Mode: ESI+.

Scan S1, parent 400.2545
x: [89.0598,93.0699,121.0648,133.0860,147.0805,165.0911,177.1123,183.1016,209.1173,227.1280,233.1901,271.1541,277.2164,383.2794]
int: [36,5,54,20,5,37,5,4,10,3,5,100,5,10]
Best ion formula, uncertain: C18H40O7P+. What was isolated is the M+1 isotope of that ion. Eluted at 10.5 min.

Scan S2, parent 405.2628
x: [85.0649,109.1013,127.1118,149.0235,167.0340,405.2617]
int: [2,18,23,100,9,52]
Low-mass fragments fit 127.1118 C8H15O+, 109.1013 C8H13+. Formula candidates: C24H37O5+ (93% of fragment height). Eluted at 10.5 min.

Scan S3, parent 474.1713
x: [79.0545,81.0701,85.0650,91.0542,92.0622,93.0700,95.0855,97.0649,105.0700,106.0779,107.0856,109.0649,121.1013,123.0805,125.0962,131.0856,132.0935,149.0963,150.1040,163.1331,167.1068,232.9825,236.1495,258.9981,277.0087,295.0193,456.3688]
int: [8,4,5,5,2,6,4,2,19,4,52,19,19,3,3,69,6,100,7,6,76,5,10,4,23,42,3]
Low-mass fragments fit 167.1068 C10H15O2+, 163.1331 C8H19O3+, 149.0963 C10H13O+, 131.0856 C10H11+, 121.1013 C9H13+, 109.0649 C7H9O+, 107.0856 C8H11+, 105.0700 C8H9+, 93.0700 C7H9+, 91.0542 C7H7+, 85.0650 C5H9O+, 79.0545 C6H7+. Eluted at 10.5 min.

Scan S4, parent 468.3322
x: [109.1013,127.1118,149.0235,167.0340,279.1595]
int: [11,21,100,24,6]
Best ion formula, uncertain: C26H46NO6+. Eluted at 10.5 min.
Assigned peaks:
279.1595 C16H23O4+ (C10H23NO2 lost)
167.0340 C8H7O4+
149.0235 C8H5O3+
127.1118 C8H15O+
109.1013 C8H13+

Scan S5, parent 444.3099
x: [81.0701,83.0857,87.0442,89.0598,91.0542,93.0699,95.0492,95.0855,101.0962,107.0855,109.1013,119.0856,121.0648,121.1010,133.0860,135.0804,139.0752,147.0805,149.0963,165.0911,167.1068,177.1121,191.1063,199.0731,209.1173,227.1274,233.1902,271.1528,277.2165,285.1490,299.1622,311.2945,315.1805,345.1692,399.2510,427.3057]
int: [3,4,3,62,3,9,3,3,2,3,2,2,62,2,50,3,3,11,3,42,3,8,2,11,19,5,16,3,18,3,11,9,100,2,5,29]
Best ion formula, uncertain: C20H47NO7P+. A better scan would help confirm this. Eluted at 10.5 min.
Assigned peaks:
399.2510 C18H40O7P+ (C2H7N lost)
299.1622 C12H28O6P+ (C8H19NO lost)
277.2165 C18H29O2+ (C2H18NO5P lost)
233.1902 C16H25O+
227.1274 C12H19O4+
209.1173 C12H17O3+
199.0731 C6H16O5P+
177.1121 C8H17O4+
165.0911 C10H13O2+
147.0805 C10H11O+
133.0860 C6H13O3+
121.0648 C8H9O+
93.0699 C7H9+
89.0598 C4H9O2+

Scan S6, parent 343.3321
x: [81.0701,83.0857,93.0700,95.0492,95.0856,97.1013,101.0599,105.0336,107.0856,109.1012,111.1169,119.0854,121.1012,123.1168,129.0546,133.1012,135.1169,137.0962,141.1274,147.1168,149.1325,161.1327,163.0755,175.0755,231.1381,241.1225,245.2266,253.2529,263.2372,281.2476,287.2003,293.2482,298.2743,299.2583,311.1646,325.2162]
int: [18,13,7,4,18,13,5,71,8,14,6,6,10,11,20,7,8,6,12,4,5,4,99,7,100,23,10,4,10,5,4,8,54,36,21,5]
Mass differences fit C2H7N to 298.2743. Low-mass fragments fit 141.1274 C9H17O+, 137.0962 C9H13O+, 135.1169 C10H15+, 133.1012 C10H13+, 129.0546 C6H9O3+, 123.1168 C9H15+, 121.1012 C9H13+, 119.0854 C9H11+, 111.1169 C8H15+, 109.1012 C8H13+, 107.0856 C8H11+, 101.0599 C5H9O2+, 97.1013 C7H13+, 95.0856 C7H11+, 93.0700 C7H9+, 83.0857 C6H11+, 81.0701 C6H9+. Eluted at 10.5 min.

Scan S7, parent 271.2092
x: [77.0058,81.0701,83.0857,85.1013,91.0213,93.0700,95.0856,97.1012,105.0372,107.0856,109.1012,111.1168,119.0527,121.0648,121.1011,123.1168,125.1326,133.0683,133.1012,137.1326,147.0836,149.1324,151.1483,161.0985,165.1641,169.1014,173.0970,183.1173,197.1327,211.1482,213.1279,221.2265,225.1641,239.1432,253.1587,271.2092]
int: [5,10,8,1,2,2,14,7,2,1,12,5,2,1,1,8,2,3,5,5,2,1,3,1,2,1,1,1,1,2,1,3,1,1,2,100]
Ion C16H31OS+, likely [M+H]+ of C16H30OS; structure open. Eluted at 10.5 min.
Assigned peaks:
271.2092 C16H31OS+ precursor
221.2265 C16H29+ (H2OS lost)
165.1641 C12H21+ (C4H10OS lost)
151.1483 C11H19+ (C5H12OS lost)
149.1324 C11H17+ (C5H14OS lost)
147.0836 C7H15OS+ (C9H16 lost)
137.1326 C10H17+ (C6H14OS lost)
133.1012 C10H13+ (C6H18OS lost)
133.0683 C6H13OS+ (C10H18 lost)
125.1326 C9H17+ (C7H14OS lost)
123.1168 C9H15+ (C7H16OS lost)
121.1011 C9H13+ (C7H18OS lost)
119.0527 C5H11OS+ (C11H20 lost)
111.1168 C8H15+ (C8H16OS lost)
109.1012 C8H13+ (C8H18OS lost)
107.0856 C8H11+ (C8H20OS lost)
105.0372 C4H9OS+ (C12H22 lost)
97.1012 C7H13+ (C9H18OS lost)
95.0856 C7H11+ (C9H20OS lost)
93.0700 C7H9+ (C9H22OS lost)
91.0213 C3H7OS+ (C13H24 lost)
85.1013 C6H13+ (C10H18OS lost)
83.0857 C6H11+ (C10H20OS lost)
81.0701 C6H9+ (C10H22OS lost)
77.0058 C2H5OS+ (C14H26 lost)

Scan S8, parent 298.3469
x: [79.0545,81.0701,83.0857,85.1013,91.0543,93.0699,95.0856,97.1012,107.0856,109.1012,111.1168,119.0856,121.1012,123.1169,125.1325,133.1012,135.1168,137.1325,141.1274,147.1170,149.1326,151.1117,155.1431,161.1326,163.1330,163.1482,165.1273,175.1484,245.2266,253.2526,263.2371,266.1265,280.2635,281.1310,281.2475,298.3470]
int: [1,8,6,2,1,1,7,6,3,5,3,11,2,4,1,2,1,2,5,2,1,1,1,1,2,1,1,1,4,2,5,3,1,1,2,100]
Best ion formula, uncertain: C20H44N+. Eluted at 10.6 min.

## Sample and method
Source given for the study: environmental samples
Mass spectrometer: Q Exactive
Study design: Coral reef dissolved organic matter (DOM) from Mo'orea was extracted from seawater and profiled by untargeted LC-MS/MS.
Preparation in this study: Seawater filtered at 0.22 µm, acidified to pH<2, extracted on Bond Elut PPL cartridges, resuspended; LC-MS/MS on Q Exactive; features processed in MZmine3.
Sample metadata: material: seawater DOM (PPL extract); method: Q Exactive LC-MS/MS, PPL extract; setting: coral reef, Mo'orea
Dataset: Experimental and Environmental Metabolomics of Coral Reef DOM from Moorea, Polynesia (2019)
